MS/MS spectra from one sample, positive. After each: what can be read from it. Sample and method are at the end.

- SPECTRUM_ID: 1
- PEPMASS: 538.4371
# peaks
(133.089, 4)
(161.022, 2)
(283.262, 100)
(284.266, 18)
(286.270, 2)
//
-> Likely CCCCCCCCCCCCCCCC(=O)OCCOCCOCCOCCOCCOCCO or a close isomer (C28H56O8, [M+NH4]+). Class: Fatty Acyls. RT 8.7 min.
Peak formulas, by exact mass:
283.262 C18H35O2+
Candidates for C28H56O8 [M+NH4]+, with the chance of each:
CCCCCCCCCCCCCCCC(=O)OCCOCCOCCOCCOCCOCCO (0.72)
none of these (0.28)

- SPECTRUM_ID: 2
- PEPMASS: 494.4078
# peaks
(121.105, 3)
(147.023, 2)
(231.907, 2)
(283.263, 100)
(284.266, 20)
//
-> The ion is C26H56NO7+. A better scan would help confirm this. Some main peaks are unassigned, so the spectrum may be mixed. RT 8.7 min.

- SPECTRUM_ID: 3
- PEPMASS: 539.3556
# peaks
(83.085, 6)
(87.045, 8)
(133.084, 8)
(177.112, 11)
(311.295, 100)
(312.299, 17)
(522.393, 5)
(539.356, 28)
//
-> Fragments with one fitting formula: 87.045 C4H7O2+, 83.085 C6H11+. Ranked ion formulas (unconfirmed): C30H51O8+ (92% of fragment height). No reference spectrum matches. RT 8.9 min.

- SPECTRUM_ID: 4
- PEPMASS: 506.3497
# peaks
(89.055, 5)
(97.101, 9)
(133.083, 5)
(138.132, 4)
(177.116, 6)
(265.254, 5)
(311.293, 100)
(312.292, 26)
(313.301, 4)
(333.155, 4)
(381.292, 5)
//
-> Fragments with one fitting formula: 97.101 C7H13+. Ranked ion formulas (unconfirmed): C29H48NO6+ (82% of fragment height). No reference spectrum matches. RT 9.0 min.

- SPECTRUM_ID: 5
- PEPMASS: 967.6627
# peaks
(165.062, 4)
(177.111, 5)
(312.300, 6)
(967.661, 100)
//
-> C48H96NaO17+; most likely C48H96O17 as [M+Na]+. No structure assigned. Another ion of the same compound would help confirm this. RT 9.0 min.
Peak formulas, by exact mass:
177.111 C8H17O4+
967.661 precursor

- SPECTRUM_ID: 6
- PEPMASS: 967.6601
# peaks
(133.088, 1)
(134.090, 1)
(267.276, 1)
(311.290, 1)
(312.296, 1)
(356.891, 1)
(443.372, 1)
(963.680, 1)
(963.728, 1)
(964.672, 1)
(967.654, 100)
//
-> Ion formula probably C48H96NaO17+. Another ion of the same compound would help confirm this. RT 9.0 min.

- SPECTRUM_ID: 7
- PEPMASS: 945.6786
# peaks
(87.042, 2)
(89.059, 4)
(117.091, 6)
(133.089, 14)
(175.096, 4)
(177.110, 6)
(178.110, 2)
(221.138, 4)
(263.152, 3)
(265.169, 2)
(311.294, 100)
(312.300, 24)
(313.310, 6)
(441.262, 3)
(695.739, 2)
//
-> Ion formula probably C48H97O17+. RT 9.0 min.
Peak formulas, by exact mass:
117.091 C6H13O2+
177.110 C8H17O4+
311.294 C20H39O2+
313.310 C20H41O2+

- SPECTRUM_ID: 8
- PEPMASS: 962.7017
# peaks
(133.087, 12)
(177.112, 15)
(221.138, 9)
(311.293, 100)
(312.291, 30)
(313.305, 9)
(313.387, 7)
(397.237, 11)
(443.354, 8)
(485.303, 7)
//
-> Ion formula probably C48H100NO17+. RT 9.1 min.
Peak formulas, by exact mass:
133.087 C6H13O3+
177.112 C8H17O4+
221.138 C10H21O5+
311.293 C20H39O2+
312.291 C19H38NO2+
397.237 C25H33O4+
443.354 C29H47O3+
485.303 C33H41O3+

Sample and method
Mass spectrometer: maXis
Treatment: Chenodeoxycholic acid
Setting: bioreactor
Time: 0 h
Dataset: Bile Acid Bioreactor Samples
Accession: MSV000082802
